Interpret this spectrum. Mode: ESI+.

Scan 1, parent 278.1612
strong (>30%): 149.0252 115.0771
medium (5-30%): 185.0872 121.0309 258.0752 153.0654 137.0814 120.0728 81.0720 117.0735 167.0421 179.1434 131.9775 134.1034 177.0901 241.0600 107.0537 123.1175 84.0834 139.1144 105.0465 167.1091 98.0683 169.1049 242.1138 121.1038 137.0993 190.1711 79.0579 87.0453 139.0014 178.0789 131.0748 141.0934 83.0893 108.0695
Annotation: Small ions: 123.1175 C9H15+, 115.0771 C6H11O2+, 87.0453 C4H7O2+. Observed at 0.3 min.

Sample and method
Listed for the study as a whole: Mus musculus, Trypanosoma cruzi
Acquired on: maXis
Study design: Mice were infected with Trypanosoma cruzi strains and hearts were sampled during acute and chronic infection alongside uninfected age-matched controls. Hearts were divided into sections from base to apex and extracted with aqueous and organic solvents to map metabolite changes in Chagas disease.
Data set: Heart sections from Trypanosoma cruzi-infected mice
